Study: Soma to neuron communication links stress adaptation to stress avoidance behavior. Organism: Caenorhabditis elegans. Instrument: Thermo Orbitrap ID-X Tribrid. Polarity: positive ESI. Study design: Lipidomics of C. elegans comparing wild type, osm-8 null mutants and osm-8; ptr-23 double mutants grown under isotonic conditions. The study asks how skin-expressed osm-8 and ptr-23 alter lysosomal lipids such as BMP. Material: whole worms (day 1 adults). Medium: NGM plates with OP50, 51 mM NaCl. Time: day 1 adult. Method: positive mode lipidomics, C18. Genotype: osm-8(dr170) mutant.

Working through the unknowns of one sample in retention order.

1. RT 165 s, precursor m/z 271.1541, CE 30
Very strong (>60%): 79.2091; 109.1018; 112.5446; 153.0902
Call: Losses from the precursor: C6H10O5 to 109.1018. Ion formula probably C14H23O5+. Another ion of the same compound would help confirm this. Estimated probability 0.89. The spectrum may be mixed.

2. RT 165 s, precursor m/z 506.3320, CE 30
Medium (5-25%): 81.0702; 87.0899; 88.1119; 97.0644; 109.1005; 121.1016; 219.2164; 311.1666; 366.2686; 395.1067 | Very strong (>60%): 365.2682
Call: Fragments with one fitting formula: 109.1005 C8H13+, 88.1119 C5H14N+, 81.0702 C6H9+. No confident formula. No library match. The spectrum may be mixed.

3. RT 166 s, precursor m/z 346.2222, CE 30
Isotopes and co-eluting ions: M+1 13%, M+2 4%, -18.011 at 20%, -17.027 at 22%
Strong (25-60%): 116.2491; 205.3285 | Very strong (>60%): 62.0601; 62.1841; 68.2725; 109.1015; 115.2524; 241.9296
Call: Ion formula probably C17H32NO6+. This scan alone may not settle the call. Much of the strong signal is not assigned to this ion.

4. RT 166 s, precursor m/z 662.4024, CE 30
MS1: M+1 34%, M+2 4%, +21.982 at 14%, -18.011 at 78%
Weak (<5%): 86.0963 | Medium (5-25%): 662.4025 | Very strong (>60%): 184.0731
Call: C33H61NO10P+; most likely C33H60NO10P as [M+H]+. No structure assigned. Class: Glycerophospholipids. This scan alone may not settle the call. Estimated probability 0.83.

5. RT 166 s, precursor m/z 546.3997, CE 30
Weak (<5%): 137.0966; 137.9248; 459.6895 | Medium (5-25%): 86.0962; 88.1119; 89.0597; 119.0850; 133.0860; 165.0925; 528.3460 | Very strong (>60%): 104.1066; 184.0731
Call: Fragments with one fitting formula: 119.0850 C9H11+, 104.1066 C5H14NO+, 86.0962 C5H12N+. Possible markers: 104.1066 (choline). No confident formula. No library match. The spectrum may be mixed.

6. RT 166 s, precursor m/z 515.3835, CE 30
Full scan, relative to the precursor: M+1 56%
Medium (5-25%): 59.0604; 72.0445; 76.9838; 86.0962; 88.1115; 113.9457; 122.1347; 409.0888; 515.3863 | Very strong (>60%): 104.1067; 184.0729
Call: Fragments with one fitting formula: 104.1067 C5H14NO+, 88.1115 C5H14N+, 72.0445 C3H6NO+. Possible markers: 104.1067 (choline). Candidate ion formulas, none certain: C31H51N2O4+, score 0.76. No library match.

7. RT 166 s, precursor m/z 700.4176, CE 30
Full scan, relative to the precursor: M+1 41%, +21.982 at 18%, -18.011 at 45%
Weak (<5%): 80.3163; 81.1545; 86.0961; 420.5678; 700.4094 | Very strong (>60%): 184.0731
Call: Ion formula probably C36H63NO10P+. Another ion of the same compound would help confirm this. Estimated probability 0.68.

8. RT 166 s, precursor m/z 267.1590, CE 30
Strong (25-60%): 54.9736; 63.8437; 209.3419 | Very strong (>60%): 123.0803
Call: The ion is C15H23O4+. This scan alone may not settle the call. The spectrum may be mixed.

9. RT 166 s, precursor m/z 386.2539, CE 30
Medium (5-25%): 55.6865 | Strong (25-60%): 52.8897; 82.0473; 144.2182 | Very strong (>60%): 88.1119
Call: Ion formula probably C20H36NO6+. This scan alone may not settle the call. Much of the strong signal is not assigned to this ion. The spectrum may be mixed.

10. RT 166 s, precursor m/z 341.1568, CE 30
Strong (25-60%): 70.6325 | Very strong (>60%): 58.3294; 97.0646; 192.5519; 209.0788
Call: Ion formula probably C15H26NaO7+. Another ion of the same compound would help confirm this. The spectrum may be mixed.

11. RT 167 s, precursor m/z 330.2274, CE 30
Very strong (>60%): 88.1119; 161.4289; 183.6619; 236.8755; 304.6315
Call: The ion is C17H32NO5+. This scan alone may not settle the call. Much of the strong signal is not assigned to this ion. The spectrum may be mixed.

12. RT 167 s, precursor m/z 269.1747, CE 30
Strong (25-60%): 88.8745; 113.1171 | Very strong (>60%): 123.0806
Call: Ion formula probably C15H25O4+. Estimated probability 0.68. The spectrum may be mixed.

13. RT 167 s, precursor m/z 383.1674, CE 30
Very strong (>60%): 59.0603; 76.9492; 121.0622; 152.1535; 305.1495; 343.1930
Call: The ion is C17H28NaO8+. Another ion of the same compound would help confirm this. The spectrum may be mixed.

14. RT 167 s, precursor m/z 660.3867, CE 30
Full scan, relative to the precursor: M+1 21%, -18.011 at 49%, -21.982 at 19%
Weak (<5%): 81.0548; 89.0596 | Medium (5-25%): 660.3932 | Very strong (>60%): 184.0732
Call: The ion is C33H59NO10P+. This scan alone may not settle the call. Estimated probability 0.95.

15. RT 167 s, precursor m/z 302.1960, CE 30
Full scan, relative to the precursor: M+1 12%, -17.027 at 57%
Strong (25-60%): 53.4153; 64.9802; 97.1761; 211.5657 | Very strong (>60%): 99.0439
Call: Ion formula probably C15H28NO5+. This scan alone may not settle the call. Much of the strong signal is not assigned to this ion.

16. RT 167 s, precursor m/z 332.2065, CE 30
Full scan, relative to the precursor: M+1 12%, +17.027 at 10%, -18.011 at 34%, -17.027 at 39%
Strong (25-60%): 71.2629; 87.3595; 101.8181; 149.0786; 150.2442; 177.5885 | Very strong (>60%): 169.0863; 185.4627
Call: Ion formula probably C16H30NO6+. This scan alone may not settle the call. Much of the strong signal is not assigned to this ion.

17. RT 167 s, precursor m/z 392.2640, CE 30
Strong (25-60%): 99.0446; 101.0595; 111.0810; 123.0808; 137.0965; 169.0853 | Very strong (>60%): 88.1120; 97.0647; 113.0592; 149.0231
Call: Ion formula probably C19H38NO7+. Estimated probability 0.61. The spectrum may be mixed.

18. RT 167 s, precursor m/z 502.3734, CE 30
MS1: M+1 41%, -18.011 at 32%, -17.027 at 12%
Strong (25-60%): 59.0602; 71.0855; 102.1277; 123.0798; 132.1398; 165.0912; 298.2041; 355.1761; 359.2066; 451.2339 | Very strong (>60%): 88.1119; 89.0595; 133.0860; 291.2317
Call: The ion is C27H52NO7+. This scan alone may not settle the call. Estimated probability 0.97.

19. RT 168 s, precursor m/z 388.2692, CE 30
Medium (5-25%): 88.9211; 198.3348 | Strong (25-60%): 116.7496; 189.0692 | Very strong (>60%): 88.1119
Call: Ion formula probably C20H38NO6+. This scan alone may not settle the call. Estimated probability 0.89. The spectrum may be mixed.

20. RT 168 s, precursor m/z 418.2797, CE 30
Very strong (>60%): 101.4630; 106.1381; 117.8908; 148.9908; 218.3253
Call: Ion formula probably C21H40NO7+. This scan alone may not settle the call. Much of the strong signal is not assigned to this ion. The spectrum may be mixed.

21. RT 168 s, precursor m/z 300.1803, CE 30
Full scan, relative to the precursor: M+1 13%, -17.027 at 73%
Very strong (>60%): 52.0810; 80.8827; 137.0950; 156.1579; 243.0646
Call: Ion formula probably C15H26NO5+. This scan alone may not settle the call. Much of the strong signal is not assigned to this ion.

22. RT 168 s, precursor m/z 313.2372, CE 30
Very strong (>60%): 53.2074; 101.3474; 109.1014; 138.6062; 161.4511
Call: Ion formula probably C18H33O4+. Another ion of the same compound would help confirm this. Much of the strong signal is not assigned to this ion. The spectrum may be mixed.

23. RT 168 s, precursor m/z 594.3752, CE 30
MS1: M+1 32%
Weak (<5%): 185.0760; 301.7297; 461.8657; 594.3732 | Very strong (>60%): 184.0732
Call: A weak lead: PC 21:1;O, C29H56NO9P, [M+H]+. This scan alone may not settle the call. Estimated probability 0.67.

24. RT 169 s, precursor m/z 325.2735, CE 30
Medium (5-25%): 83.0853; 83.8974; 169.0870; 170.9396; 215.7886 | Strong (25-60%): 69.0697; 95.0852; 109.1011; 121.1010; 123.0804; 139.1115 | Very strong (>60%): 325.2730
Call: Ion formula probably C20H37O3+. Estimated probability 0.88. The spectrum may be mixed.

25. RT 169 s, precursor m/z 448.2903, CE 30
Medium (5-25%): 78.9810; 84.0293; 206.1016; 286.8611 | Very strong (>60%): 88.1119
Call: Fragments with one fitting formula: 88.1119 C5H14N+. Candidate ion formulas, none certain: C22H42NO8+, score 0.50. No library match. The spectrum may be mixed.

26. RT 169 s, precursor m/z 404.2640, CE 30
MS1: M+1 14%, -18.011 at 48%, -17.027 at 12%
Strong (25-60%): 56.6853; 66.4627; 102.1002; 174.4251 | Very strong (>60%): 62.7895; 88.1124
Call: Ion formula probably C20H38NO7+. This scan alone may not settle the call. Much of the strong signal is not assigned to this ion.

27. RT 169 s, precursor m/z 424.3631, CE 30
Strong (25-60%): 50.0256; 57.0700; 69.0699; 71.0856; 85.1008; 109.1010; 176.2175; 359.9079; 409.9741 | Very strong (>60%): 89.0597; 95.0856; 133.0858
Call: Peaks explained: 95.0856 C7H11+, 71.0856 C5H11+. [M+NH4]+ of C22H46O6; a weak lead is Laureth-5, CCCCCCCCCCCCOCCOCCOCCOCCOCCO or something close to it. Class: Organooxygen compounds. Estimated probability 0.67. The spectrum may be mixed.
Possible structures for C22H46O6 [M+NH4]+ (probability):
Laureth-5, CCCCCCCCCCCCOCCOCCOCCOCCOCCO 0.67
none of these 0.33

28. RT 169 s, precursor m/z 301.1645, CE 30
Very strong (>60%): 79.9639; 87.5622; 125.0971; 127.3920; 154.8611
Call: Ion formula probably C15H25O6+. Another ion of the same compound would help confirm this. Much of the strong signal is not assigned to this ion. The spectrum may be mixed.

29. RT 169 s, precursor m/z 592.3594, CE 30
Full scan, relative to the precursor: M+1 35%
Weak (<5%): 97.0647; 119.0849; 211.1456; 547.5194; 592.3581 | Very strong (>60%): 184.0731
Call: Ion formula probably C29H55NO9P+. This scan alone may not settle the call. Estimated probability 0.70.
